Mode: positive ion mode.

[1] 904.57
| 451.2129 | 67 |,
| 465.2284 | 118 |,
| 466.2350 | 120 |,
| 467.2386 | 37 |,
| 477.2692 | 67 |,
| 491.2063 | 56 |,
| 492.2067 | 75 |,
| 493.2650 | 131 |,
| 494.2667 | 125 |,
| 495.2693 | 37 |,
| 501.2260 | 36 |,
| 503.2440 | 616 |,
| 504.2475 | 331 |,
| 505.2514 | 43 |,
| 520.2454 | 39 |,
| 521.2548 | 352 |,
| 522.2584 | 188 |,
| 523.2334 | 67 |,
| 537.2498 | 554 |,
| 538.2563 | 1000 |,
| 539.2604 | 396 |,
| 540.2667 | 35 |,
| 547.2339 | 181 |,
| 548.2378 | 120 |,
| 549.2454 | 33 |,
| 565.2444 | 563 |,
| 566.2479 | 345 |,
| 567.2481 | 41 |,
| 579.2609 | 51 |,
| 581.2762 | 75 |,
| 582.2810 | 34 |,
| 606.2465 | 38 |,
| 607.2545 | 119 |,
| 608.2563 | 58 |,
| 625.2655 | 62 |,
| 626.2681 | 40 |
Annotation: [M+H]+ of C55H74N4O7; a weak lead is C=Cc1c(C)c2cc3nc(c4c5nc(cc6[nH]c(cc1[nH]2)c(C)c6CC)C(C)=C5C(=O)OC4(O)C(=O)OC)C(CCC(=O)OCC=C(C)CCCC(C)CCCC(C)CCCC(C)C)C3C or something close to it. Class: Tetrapyrroles and derivatives. What was isolated is the M+1 isotope of that ion. Estimated probability 0.50. RT 9.3 min.

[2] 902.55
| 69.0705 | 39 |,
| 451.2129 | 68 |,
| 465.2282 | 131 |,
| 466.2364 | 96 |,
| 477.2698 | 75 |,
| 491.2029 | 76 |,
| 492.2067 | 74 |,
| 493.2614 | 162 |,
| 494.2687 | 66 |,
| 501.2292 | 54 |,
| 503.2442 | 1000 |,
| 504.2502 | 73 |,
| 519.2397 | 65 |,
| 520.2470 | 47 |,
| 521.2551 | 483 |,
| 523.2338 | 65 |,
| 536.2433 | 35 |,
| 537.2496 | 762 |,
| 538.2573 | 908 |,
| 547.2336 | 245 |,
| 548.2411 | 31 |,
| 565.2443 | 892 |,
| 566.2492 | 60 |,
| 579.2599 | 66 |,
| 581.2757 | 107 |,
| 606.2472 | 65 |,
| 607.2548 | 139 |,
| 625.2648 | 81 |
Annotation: Tentative composition C55H73N4O7+. What was isolated is the M+1 isotope of that ion. Estimated probability 0.64. RT 9.3 min.

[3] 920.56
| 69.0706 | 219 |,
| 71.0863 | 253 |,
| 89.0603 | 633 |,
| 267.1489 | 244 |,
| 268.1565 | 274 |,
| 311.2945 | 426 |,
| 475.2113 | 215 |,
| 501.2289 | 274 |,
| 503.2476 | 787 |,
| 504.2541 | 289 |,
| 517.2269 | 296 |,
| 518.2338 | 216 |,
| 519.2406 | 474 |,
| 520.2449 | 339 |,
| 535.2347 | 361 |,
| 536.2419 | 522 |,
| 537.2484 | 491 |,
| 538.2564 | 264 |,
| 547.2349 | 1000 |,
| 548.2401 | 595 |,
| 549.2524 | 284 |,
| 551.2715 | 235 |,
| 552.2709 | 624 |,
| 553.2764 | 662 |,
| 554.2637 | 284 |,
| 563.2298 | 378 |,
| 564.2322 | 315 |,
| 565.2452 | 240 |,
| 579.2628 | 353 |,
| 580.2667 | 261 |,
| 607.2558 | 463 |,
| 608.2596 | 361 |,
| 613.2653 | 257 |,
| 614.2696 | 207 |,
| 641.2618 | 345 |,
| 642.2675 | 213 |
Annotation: Tentative composition C55H75N4O8+. What was isolated is the M+1 isotope of that ion. Estimated probability 0.60. RT 9.3 min.

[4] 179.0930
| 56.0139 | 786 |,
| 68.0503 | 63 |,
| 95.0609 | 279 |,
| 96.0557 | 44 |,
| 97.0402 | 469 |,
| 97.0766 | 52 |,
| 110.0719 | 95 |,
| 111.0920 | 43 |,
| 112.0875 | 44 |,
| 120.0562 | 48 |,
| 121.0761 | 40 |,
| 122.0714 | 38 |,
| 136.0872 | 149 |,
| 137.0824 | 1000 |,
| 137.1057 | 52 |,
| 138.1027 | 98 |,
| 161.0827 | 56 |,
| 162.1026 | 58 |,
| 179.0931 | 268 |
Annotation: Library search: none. Formula: undetermined. By mass alone: 161.0827 C8H9N4+, 137.0824 C6H9N4+, 136.0872 C7H10N3+, 110.0719 C5H8N3+, 97.0766 C5H9N2+, 97.0402 C4H5N2O+, 95.0609 C5H7N2+. RT 9.3 min.

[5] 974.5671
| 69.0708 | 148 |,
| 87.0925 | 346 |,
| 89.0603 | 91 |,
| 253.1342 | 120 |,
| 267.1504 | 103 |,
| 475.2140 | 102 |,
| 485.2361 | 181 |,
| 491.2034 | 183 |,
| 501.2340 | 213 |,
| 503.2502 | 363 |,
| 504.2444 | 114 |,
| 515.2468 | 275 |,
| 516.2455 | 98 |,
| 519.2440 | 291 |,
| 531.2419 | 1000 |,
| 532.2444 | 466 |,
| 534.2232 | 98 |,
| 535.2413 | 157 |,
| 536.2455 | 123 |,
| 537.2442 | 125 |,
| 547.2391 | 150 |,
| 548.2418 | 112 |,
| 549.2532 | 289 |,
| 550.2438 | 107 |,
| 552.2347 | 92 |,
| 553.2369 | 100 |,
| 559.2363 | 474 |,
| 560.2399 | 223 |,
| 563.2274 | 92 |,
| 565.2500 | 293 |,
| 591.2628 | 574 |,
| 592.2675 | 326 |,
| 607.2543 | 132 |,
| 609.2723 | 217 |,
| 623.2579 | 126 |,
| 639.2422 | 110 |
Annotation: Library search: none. Formula: undetermined. By mass alone: 89.0603 C4H9O2+. RT 9.3 min.

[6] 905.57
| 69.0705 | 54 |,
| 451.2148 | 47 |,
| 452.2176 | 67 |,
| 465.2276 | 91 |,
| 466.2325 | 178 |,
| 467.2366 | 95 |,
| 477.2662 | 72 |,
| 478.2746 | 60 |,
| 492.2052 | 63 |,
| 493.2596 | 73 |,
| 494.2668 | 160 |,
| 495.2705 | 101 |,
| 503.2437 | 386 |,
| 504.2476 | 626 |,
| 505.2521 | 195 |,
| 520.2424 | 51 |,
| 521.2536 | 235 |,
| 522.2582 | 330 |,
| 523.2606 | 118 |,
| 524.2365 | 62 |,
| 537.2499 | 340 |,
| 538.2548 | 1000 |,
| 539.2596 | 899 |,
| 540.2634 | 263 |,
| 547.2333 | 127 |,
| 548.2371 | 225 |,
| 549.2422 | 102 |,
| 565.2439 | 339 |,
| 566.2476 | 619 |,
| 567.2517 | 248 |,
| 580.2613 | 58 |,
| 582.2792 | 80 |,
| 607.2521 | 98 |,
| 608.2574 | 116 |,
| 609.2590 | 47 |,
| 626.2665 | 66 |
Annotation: [M+H]+ of C55H74N4O7; a weak lead is C=Cc1c(C)c2cc3nc(c4c5nc(cc6[nH]c(cc1[nH]2)c(C)c6CC)C(C)=C5C(=O)OC4(O)C(=O)OC)C(CCC(=O)OCC=C(C)CCCC(C)CCCC(C)CCCC(C)C)C3C or something close to it. What was isolated is the M+2 isotope of that ion. Estimated probability 0.50. RT 9.3 min.

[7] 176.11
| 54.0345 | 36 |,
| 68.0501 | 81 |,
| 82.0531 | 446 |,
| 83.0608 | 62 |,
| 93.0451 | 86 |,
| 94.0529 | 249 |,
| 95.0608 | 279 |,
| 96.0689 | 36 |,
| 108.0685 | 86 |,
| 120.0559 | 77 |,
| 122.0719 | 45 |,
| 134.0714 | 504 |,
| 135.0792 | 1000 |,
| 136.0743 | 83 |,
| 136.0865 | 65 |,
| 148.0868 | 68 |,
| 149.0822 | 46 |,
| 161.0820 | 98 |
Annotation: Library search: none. Formula: undetermined. RT 9.3 min.

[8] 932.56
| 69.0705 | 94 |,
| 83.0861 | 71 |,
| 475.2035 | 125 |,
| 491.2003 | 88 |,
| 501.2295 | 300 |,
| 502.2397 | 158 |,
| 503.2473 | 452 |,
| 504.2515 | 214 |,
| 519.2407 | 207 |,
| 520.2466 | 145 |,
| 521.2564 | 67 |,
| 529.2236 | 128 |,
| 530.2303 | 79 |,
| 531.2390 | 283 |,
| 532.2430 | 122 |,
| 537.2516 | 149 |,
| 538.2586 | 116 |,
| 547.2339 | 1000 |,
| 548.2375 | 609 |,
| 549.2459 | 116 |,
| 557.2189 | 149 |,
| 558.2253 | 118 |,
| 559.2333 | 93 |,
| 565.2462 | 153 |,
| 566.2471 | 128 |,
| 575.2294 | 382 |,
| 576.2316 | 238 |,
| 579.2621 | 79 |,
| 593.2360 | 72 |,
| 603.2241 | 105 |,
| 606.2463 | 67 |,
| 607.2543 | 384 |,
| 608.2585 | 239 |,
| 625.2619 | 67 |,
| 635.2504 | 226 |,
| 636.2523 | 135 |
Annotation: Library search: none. Formula: undetermined. By mass alone: 83.0861 C6H11+, 69.0705 C5H9+. RT 9.3 min.

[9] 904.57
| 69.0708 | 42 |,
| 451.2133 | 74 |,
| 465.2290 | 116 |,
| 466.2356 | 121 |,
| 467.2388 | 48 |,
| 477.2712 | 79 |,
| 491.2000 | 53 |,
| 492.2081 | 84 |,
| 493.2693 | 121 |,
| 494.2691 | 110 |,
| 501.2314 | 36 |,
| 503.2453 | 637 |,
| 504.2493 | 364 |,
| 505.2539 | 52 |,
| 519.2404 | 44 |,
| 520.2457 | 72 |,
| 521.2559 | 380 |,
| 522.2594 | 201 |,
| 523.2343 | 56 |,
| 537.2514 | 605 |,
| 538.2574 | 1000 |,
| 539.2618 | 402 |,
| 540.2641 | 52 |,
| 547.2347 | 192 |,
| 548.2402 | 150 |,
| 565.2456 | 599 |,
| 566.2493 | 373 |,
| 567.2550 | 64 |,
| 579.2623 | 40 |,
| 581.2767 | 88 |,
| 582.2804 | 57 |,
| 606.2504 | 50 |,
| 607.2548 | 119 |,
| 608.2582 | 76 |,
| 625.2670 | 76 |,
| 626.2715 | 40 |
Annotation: Tentative composition C55H75N4O7+. What was isolated is the M+1 isotope of that ion. Estimated probability 0.69. RT 9.3 min.

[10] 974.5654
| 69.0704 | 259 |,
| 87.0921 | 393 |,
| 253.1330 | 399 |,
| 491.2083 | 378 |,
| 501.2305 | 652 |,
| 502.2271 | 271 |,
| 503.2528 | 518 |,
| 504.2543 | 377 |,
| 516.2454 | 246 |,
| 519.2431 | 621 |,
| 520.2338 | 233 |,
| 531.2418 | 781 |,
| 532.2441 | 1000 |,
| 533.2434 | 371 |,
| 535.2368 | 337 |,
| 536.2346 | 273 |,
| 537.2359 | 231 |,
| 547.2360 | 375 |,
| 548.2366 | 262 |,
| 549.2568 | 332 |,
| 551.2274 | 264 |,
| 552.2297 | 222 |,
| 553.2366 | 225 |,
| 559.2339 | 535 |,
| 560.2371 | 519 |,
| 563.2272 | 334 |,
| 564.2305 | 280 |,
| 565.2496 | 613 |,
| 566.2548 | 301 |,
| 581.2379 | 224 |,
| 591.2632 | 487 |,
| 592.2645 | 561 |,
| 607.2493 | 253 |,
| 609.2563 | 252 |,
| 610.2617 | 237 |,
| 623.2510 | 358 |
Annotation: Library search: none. Formula: undetermined. By mass alone: 87.0921 C4H11N2+, 69.0704 C5H9+. RT 9.4 min.

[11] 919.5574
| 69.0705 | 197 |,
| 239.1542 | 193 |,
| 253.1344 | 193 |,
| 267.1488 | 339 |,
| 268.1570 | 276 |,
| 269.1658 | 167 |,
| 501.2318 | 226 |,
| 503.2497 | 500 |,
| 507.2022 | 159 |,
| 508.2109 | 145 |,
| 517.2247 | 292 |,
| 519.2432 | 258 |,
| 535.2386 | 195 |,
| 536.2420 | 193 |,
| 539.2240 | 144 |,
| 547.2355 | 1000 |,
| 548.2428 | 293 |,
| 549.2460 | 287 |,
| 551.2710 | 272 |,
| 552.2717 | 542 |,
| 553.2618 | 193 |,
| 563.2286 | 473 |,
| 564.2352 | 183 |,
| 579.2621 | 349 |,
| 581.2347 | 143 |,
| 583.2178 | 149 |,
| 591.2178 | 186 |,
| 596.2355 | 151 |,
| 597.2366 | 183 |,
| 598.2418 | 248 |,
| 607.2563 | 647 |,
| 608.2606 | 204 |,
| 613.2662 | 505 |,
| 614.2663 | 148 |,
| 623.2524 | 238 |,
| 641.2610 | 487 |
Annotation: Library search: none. Formula: undetermined. By mass alone: 69.0705 C5H9+. RT 9.4 min.

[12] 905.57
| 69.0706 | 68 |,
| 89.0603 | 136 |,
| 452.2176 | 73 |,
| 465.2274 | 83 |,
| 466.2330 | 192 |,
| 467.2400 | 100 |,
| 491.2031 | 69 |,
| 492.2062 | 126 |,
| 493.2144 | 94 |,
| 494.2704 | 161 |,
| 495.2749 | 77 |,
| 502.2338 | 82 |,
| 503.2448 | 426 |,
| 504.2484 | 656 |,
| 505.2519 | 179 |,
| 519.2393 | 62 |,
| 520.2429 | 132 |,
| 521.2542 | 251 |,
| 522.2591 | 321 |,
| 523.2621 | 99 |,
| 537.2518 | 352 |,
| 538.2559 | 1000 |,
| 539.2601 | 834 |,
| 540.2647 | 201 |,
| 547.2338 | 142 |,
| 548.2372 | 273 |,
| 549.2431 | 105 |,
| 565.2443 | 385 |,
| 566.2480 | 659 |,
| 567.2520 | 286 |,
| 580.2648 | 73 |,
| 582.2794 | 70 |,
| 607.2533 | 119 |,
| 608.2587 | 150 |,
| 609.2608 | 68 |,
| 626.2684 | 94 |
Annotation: [M+H]+ of C55H74N4O7; a weak lead is C=Cc1c(C)c2cc3nc(c4c5nc(cc6[nH]c(cc1[nH]2)c(C)c6CC)C(C)=C5C(=O)OC4(O)C(=O)OC)C(CCC(=O)OCC=C(C)CCCC(C)CCCC(C)CCCC(C)C)C3C or something close to it. Class: Tetrapyrroles and derivatives. What was isolated is the M+2 isotope of that ion. Estimated probability 0.53. RT 9.4 min.

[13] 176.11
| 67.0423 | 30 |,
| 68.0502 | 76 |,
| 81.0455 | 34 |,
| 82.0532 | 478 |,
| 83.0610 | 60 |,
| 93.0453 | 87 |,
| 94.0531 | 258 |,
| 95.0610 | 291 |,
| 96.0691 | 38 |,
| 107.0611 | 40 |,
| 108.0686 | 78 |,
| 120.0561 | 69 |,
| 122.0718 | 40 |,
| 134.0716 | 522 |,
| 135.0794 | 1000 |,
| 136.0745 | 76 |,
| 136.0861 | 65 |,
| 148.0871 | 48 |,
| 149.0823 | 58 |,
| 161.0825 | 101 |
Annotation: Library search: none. Formula: undetermined. RT 9.4 min.

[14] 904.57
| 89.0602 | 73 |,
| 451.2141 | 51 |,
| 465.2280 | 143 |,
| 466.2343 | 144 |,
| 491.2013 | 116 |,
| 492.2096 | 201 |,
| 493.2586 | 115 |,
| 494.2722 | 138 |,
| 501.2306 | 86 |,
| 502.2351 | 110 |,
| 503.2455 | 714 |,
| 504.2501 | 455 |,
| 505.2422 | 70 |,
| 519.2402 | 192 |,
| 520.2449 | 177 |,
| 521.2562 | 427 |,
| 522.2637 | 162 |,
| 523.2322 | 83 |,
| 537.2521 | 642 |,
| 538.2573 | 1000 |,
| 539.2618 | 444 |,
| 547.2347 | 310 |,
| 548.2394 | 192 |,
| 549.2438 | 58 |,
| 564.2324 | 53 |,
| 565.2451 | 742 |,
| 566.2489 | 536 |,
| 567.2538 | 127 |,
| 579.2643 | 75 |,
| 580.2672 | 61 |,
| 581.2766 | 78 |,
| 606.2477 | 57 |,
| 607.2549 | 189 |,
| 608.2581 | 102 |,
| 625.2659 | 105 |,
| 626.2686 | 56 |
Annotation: Tentative composition C55H75N4O7+. What was isolated is the M+1 isotope of that ion. Estimated probability 0.69. RT 9.4 min.

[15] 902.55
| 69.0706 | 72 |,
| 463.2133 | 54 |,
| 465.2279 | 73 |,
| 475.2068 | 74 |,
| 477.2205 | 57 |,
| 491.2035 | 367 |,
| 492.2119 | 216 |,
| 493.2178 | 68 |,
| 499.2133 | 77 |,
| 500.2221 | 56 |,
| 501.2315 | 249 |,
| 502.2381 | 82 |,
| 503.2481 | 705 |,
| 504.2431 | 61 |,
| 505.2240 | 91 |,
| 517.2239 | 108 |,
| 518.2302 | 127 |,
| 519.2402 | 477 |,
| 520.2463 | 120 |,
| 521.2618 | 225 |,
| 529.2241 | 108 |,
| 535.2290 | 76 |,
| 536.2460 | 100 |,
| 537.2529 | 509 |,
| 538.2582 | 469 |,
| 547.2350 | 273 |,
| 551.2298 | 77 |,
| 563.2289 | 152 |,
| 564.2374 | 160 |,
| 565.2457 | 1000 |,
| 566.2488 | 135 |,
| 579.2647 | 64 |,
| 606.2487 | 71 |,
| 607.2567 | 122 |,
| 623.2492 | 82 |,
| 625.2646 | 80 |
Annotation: [M+H]+ of C55H72N4O7; a weak lead is C=Cc1c(C)c2cc3nc(c4c5[nH]c(cc6nc(cc1[nH]2)C(C=O)=C6CC)c(C)c5C(=O)C4(O)C(=O)OC)C(CCC(=O)OCC=C(C)CCCC(C)CCCC(C)CCCC(C)C)C3C or something close to it. What was isolated is the M+1 isotope of that ion. Estimated probability 0.50. RT 9.4 min.

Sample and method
Organism: Euphorbiaceae
Acquired on: Q-Exactive Plus
Preparation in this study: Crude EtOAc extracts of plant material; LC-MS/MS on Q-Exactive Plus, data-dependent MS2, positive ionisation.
Setting: New Caledonia
Method: Q-Exactive Plus, ddMS2, positive mode
Extract: ethyl acetate
Material: plant crude extract
Dataset: New Caledonian Euphorbiaceae part2
Accession: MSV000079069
